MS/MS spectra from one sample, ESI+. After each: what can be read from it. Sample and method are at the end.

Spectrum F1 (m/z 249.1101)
MAIN PEAKS: m/z 249.1099 [C12H18NaO4+ precursor]
OTHER PEAKS: m/z 71.0494 [C4H7O+], 81.0702 [C6H9+], 85.0285 [C4H5O2+], 93.0698 [C7H9+], 95.0856 [C7H11+], 99.0441 [C5H7O2+], 105.0697 [C8H9+], 107.0858 [C8H11+], 119.0856 [C9H11+], 121.1014 [C9H13+], 124.0871, 145.1012 [C11H13+], 161.0951
ID: Likely formula C12H18O4 ([M+Na]+, ion C12H18NaO4+). RT = 164 s

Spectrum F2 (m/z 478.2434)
MAIN PEAKS: m/z 85.0286 [C4H5O2+], 107.0492 [C7H7O+], 197.0600 [C13H9O2+], 211.0756 [C14H11O2+], 225.0913 [C15H13O2+], 281.1534 [C19H21O2+], 282.1568
OTHER PEAKS: m/z 81.0702 [C6H9+], 89.0598 [C4H9O2+], 95.0856 [C7H11+], 125.0963 [C8H13O+], 159.1170 [C12H15+], 212.0791, 239.1069 [C16H15O2+]
ID: Likely formula C25H32O8 ([M+NH4]+, ion C25H36NO8+). RT = 164 s

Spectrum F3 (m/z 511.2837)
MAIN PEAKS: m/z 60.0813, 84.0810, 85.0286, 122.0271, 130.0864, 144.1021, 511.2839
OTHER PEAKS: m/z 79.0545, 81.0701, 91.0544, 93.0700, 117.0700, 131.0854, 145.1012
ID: Small ions: 145.1012 C11H13+, 131.0854 C10H11+, 117.0700 C9H9+, 93.0700 C7H9+, 91.0544 C7H7+, 85.0286 C4H5O2+, 84.0810 C5H10N+, 81.0701 C6H9+, 79.0545 C6H7+, 60.0813 C3H10N+. Possible markers: 85.0286 (the acylcarnitine marker). Formula candidates: C26H43N2O6S+ (score 0.29, explains 100%). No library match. RT = 164 s

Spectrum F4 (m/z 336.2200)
MAIN PEAKS: m/z 60.0813 [C3H10N+], 85.0286 [C4H5O2+], 133.1013, 147.1169 [C11H15+], 277.1434 [C16H21O4+ (C3H9N lost)], 336.2173 [C19H30NO4+ precursor]
OTHER PEAKS: m/z 81.0701 [C6H9+], 91.0544 [C7H7+], 95.0856 [C7H11+], 105.0700 [C8H9+], 107.0856 [C8H11+], 119.0856 [C9H11+], 125.0962 [C8H13O+], 175.1121 [C12H15O+]
ID: Likely formula C19H29NO4 ([M+H]+, ion C19H30NO4+). RT = 164 s

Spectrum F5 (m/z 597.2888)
MAIN PEAKS: m/z 126.0220 [C2H8NO3S+], 201.1638 [C15H21+], 208.0640 [C7H14NO4S+], 269.1281 [C16H17N2O2+], 271.1075 [C15H15N2O3+], 285.1232 [C16H17N2O3+], 339.2687 [C24H35O+], 464.2832 [C22H42NO9+], 465.2865
OTHER PEAKS: m/z 147.1169 [C11H15+], 161.1326 [C12H17+], 175.1484 [C13H19+], 215.1799 [C16H23+], 321.2574
ID: Likely Taurochenodeoxycholic acid 3-sulfate, CC(CCC(=O)NCCS(=O)(=O)O)C1CCC2C3C(O)CC4CC(OS(=O)(=O)O)CCC4(C)C3CCC12C or a close isomer (C26H45NO9S2, [M+NH4]+). RT = 165 s.
Possible structures for C26H45NO9S2 [M+NH4]+ (probability): 0.37 Taurochenodeoxycholic acid 3-sulfate, CC(CCC(=O)NCCS(=O)(=O)O)C1CCC2C3C(O)CC4CC(OS(=O)(=O)O)CCC4(C)C3CCC12C | 0.12 Taurochenodeoxycholic acid 7-sulfate, CC(CCC(=O)NCCS(=O)(=O)O)C1CCC2C3C(OS(=O)(=O)O)CC4CC(O)CCC4(C)C3CCC12C | 0.09 taurodeoxycholic acid 3-sulfate, CC(CCC(=O)NCCS(=O)(=O)O)C1CCC2C3CCC4CC(OS(=O)(=O)O)CCC4(C)C3CC(O)C12C | 0.42 not listed

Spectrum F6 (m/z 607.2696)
MAIN PEAKS: m/z 85.0286 [C4H5O2+], 89.0599 [C4H9O2+], 99.0442 [C5H7O2+], 103.0391 [C4H7O3+], 107.0493 [C7H7O+], 109.0286 [C6H5O2+], 127.0391 [C6H7O3+], 141.0182 [C6H5O4+], 145.0498 [C6H9O4+], 163.0605 [C6H11O5+], 187.1118 [C13H15O+], 247.0815 [C10H15O7+], 391.1892, 395.2950 [C27H39O2+]
ID: Likely formula C31H42O12 ([M+H]+, ion C31H43O12+). RT = 166 s.
Possible structures for C31H42O12 [M+H]+ (probability): 0.13 CC(O)(CC(=O)O)CC(=O)OCC1OC(OC(CCCCc2ccc(O)cc2)CCc2ccc(O)cc2)C(O)C(O)C1O (in silico) | 0.87 not listed

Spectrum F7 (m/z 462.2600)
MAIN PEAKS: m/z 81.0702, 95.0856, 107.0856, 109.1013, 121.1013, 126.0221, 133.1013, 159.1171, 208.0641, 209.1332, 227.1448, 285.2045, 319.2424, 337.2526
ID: Small ions: 159.1171 C12H15+, 121.1013 C9H13+, 109.1013 C8H13+, 107.0856 C8H11+, 95.0856 C7H11+, 81.0702 C6H9+. Formula candidates: C22H41NO7P+ (score 0.10, explains 100%). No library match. RT = 166 s

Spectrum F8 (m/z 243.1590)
MAIN PEAKS: m/z 71.0495 [C4H7O+], 81.0701 [C6H9+], 85.0286 [C4H5O2+], 93.0700 [C7H9+], 95.0856 [C7H11+], 99.0442 [C5H7O2+], 101.0599 [C5H9O2+], 107.0856 [C8H11+], 109.0649 [C7H9O+], 133.1013, 139.1120 [C9H15O+], 173.1328, 191.1431, 209.1537
ID: Likely formula C13H22O4 ([M+H]+, ion C13H23O4+). RT = 166 s

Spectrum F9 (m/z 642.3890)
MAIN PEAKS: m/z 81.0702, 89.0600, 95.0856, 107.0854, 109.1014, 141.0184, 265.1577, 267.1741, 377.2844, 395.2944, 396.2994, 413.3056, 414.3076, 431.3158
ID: Small ions: 109.1014 C8H13+, 107.0854 C8H11+, 95.0856 C7H11+, 89.0600 C4H9O2+, 81.0702 C6H9+. Possible markers: 89.0600 (polyethylene glycol unit). No formula scored well. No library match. RT = 167 s

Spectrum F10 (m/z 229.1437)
MAIN PEAKS: m/z 67.0546 [C5H7+], 81.0701 [C6H9+], 105.0700 [C8H9+], 109.1013 [C8H13+], 119.0856 [C9H11+], 121.1013 [C9H13+], 123.1169 [C9H15+], 147.1169 [C11H15+ (CH6O4 lost)], 157.1014 [C12H13+ (H8O4 lost)], 165.1276 [C11H17O+ (CH2O2 + H2O lost)], 173.1175 [C9H17O3+ (C3H4O lost)], 175.1120 [C12H15O+ (3 H2O lost)], 229.1437 [C12H21O4+ precursor]
OTHER PEAKS: m/z 148.1203
ID: A weak lead: FA 12:2;O2, C12H20O4, [M+H]+. RT = 168 s

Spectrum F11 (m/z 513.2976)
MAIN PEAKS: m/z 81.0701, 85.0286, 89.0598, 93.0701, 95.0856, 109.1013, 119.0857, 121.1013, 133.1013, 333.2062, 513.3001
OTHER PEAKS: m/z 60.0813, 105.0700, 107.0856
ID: Small ions: 121.1013 C9H13+, 119.0857 C9H11+, 109.1013 C8H13+, 107.0856 C8H11+, 105.0700 C8H9+, 95.0856 C7H11+, 93.0701 C7H9+, 89.0598 C4H9O2+, 85.0286 C4H5O2+, 81.0701 C6H9+, 60.0813 C3H10N+. Possible markers: 85.0286 (the acylcarnitine marker). No formula scored well. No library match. RT = 168 s

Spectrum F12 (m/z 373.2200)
MAIN PEAKS: m/z 55.0548 [C4H7+], 81.0701 [C6H9+], 83.0857 [C6H11+], 97.1013 [C7H13+], 107.0857 [C8H11+], 111.0805 [C7H11O+], 125.0962 [C8H13O+], 175.0970 [C8H15O4+], 189.1122 [C9H17O4+], 293.2104 [C18H29O3+ (CH4O4 lost)], 311.2211 [C18H31O4+ (CH2O3 lost)], 355.2637, 356.2661, 373.2216 [C19H33O7+ precursor]
ID: Ion formula probably C19H33O7+. RT = 169 s

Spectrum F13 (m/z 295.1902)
MAIN PEAKS: m/z 95.0856 [C7H11+], 121.1013 [C9H13+], 125.0598 [C7H9O2+], 127.1119 [C8H15O+], 163.1119 [C11H15O+], 181.1224 [C11H17O2+], 191.1067 [C12H15O2+], 209.1174 [C12H17O3+ (C5H10O lost)], 210.1209
OTHER PEAKS: m/z 71.0495 [C4H7O+], 81.0701 [C6H9+], 93.0700 [C7H9+], 155.1068 [C9H15O2+], 277.1798 [C17H25O3+ (H2O lost)]
ID: Likely formula C17H26O4 ([M+H]+, ion C17H27O4+). RT = 169 s

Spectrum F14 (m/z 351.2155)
MAIN PEAKS: m/z 67.0546 [C5H7+], 81.0702 [C6H9+], 93.0700 [C7H9+], 95.0856 [C7H11+], 99.0806 [C6H11O+], 109.1013 [C8H13+], 121.0650 [C8H9O+], 121.1014 [C9H13+], 130.1228, 147.1170 [C11H15+], 151.1119 [C10H15O+], 157.1014 [C12H13+], 253.1951 [C19H25+ (CH6O5 lost)], 351.2147 [C20H31O5+ precursor]
ID: Ion formula probably C20H31O5+. A better scan would help confirm this. RT = 169 s

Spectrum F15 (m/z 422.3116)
MAIN PEAKS: m/z 67.0546 [C5H7+], 81.0701 [C6H9+], 93.0700 [C7H9+], 109.1013 [C8H13+], 131.0704 [C6H11O3+], 149.1327 [C11H17+], 159.1170 [C12H15+], 173.1175 [C9H17O3+], 177.1275 [C12H17O+], 227.1281 [C12H19O4+], 229.1437 [C12H21O4+], 269.1747, 277.2160 [C18H29O2+], 351.2533 [C21H35O4+ (H9NO3 lost)]
ID: Likely the lipid MG 18:1;O3 (C21H40O7, [M+NH4]+). RT = 169 s

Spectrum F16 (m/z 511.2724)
MAIN PEAKS: m/z 81.0701 [C6H9+], 95.0856 [C7H11+], 107.0856 [C8H11+], 109.1013 [C8H13+], 121.1013 [C9H13+], 131.0856 [C10H11+], 133.1013, 145.1013 [C11H13+], 157.1014 [C12H13+], 159.1170 [C12H15+], 211.1483 [C16H19+], 253.1950 [C19H25+], 351.1628 [C19H27O4S+], 395.2947
ID: Likely formula C27H42O7S ([M+H]+, ion C27H43O7S+). RT = 169 s

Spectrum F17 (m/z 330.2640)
MAIN PEAKS: m/z 81.0701 [C6H9+], 109.1013 [C8H13+], 158.1542 [C9H20NO+], 170.1178 [C9H16NO2+], 188.1283 [C9H18NO3+], 209.1174, 295.1900, 330.2637 [C18H36NO4+ precursor]
OTHER PEAKS: m/z 67.0546 [C5H7+], 127.1119 [C8H15O+], 149.0963 [C10H13O+], 159.1577, 295.2262 [C18H31O3+ (H2O + NH3 lost)], 312.2531 [C18H34NO3+ (H2O lost)]
ID: Likely formula C18H35NO4 ([M+H]+, ion C18H36NO4+). RT = 170 s

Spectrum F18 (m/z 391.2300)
MAIN PEAKS: m/z 57.0704 [C4H9+], 71.0859 [C5H11+], 83.0858 [C6H11+], 97.1013 [C7H13+], 107.0856 [C8H11+], 111.0806 [C7H11O+], 125.0962 [C8H13O+], 135.0805 [C9H11O+], 149.0236 [C8H5O3+], 167.0342 [C8H7O4+], 175.0970 [C8H15O4+], 189.1124 [C9H17O4+], 245.1385 [C12H21O5+], 373.2229 [C19H33O7+ (H2O lost)]
ID: Ion formula probably C19H35O8+. RT = 170 s

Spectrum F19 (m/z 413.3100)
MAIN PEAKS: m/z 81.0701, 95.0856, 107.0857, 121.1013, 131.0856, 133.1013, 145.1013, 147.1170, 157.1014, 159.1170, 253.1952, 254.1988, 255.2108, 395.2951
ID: Small ions: 159.1170 C12H15+, 157.1014 C12H13+, 147.1170 C11H15+, 145.1013 C11H13+, 131.0856 C10H11+, 121.1013 C9H13+, 107.0857 C8H11+, 95.0856 C7H11+, 81.0701 C6H9+. No formula scored well. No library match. RT = 170 s

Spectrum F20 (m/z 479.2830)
MAIN PEAKS: m/z 81.0701 [C6H9+], 95.0856 [C7H11+], 99.0806 [C6H11O+], 109.1013 [C8H13+], 127.1118 [C8H15O+], 133.1013, 145.1013 [C11H13+], 157.1014 [C12H13+], 159.1170 [C12H15+], 253.1951 [C19H25+], 255.2107 [C19H27+], 351.1627 [C19H27O4S+], 381.3156 [C27H41O+ (H2O4S lost)], 479.2828 [C27H43O5S+ precursor]
ID: Ion formula probably C27H43O5S+. RT = 170 s

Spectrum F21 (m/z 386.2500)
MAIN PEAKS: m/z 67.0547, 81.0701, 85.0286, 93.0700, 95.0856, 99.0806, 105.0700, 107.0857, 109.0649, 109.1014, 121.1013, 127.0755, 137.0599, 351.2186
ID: Small ions: 121.1013 C9H13+, 109.1014 C8H13+, 107.0857 C8H11+, 105.0700 C8H9+, 95.0856 C7H11+, 93.0700 C7H9+, 85.0286 C4H5O2+, 81.0701 C6H9+, 67.0547 C5H7+. No formula scored well. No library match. RT = 171 s

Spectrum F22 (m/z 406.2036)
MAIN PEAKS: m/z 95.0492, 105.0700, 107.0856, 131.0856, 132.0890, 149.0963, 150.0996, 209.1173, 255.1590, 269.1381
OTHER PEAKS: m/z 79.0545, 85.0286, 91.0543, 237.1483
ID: Small ions: 131.0856 C10H11+, 107.0856 C8H11+, 105.0700 C8H9+, 91.0543 C7H7+, 85.0286 C4H5O2+, 79.0545 C6H7+. No formula scored well. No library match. RT = 171 s

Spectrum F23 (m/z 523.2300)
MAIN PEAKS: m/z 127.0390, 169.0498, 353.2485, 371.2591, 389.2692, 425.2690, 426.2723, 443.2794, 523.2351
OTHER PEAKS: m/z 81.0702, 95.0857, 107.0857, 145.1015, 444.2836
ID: Small ions: 145.1015 C11H13+, 107.0857 C8H11+, 95.0857 C7H11+, 81.0702 C6H9+. No formula scored well. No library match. RT = 171 s

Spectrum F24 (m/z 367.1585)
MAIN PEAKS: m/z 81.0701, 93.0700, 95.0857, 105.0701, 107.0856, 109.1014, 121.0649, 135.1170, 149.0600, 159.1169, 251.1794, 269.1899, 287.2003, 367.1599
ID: Losses from the precursor: SO3 to 287.2003. Small ions: 159.1169 C12H15+, 135.1170 C10H15+, 109.1014 C8H13+, 107.0856 C8H11+, 105.0701 C8H9+, 95.0857 C7H11+, 93.0700 C7H9+, 81.0701 C6H9+. Formula candidates: C19H27O5S+ (score 0.14, explains 95%). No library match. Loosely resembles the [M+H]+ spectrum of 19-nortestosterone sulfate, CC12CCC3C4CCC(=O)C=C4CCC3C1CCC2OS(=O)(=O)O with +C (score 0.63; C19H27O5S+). RT = 171 s

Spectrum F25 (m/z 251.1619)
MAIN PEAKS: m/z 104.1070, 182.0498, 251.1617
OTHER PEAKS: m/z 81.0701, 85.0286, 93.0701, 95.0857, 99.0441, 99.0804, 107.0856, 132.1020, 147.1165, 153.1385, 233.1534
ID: Small ions: 147.1165 C11H15+, 104.1070 C5H14NO+, 95.0857 C7H11+, 85.0286 C4H5O2+, 81.0701 C6H9+. Possible markers: 104.1070 (choline). No formula scored well. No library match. RT = 172 s

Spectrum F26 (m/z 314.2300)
MAIN PEAKS: m/z 85.0286 [C4H5O2+], 149.0599 [C9H9O2+], 255.1588 [C14H23O4+ (C3H9N lost)], 314.2321 [C17H32NO4+ precursor]
OTHER PEAKS: m/z 60.0813 [C3H10N+], 69.0702 [C5H9+], 73.0287, 86.0319, 105.0336, 144.1020, 153.1275 [C10H17O+], 157.0498 [C7H9O4+], 255.2106, 297.2208
ID: Ion formula probably C17H32NO4+. RT = 173 s

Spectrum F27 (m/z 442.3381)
MAIN PEAKS: m/z 59.0497 [C3H7O+], 117.0911 [C6H13O2+], 175.1331 [C9H19O3+]
OTHER PEAKS: m/z 57.0341 [C3H5O+], 60.0530, 85.0286, 89.0599, 99.0806, 101.0963, 115.0755, 118.0944, 233.1749 [C12H25O4+], 251.1851, 425.3120
ID: Likely PPG (7), CC(O)COC(C)COC(C)COC(C)COC(C)COC(C)COC(C)CO (C21H44O8, [M+NH4]+). RT = 173 s.
Possible structures for C21H44O8 [M+NH4]+ (probability): 0.86 PPG (7), CC(O)COC(C)COC(C)COC(C)COC(C)COC(C)COC(C)CO | 0.03 CC(O)COCC(C)OCC(C)OCC(C)OCC(C)OCC(C)OCC(C)O | 0.11 not listed

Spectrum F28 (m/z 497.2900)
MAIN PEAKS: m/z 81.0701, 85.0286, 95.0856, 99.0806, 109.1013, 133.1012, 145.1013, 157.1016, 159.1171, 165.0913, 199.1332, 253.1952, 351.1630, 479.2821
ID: Small ions: 159.1171 C12H15+, 157.1016 C12H13+, 145.1013 C11H13+, 109.1013 C8H13+, 95.0856 C7H11+, 85.0286 C4H5O2+, 81.0701 C6H9+. No formula scored well. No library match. RT = 174 s

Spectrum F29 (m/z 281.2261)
MAIN PEAKS: m/z 85.0286, 95.0857 [C7H11+], 171.1169 [C13H15+], 253.1951 [C19H25+ (C2H4 lost)], 254.1986, 281.2260 [C21H29+ precursor]
OTHER PEAKS: m/z 81.0701 [C6H9+], 93.0701 [C7H9+], 105.0700 [C8H9+], 107.0855 [C8H11+], 119.0856 [C9H11+], 133.1015, 145.1013 [C11H13+], 173.1327 [C13H17+]
ID: Ion formula probably C21H29+. RT = 174 s

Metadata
Source: Homo sapiens
Acquired on: Q Exactive
Extract: ethanol-water (9:1)
Time: day 6
Method: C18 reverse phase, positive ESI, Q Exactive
Material: feces
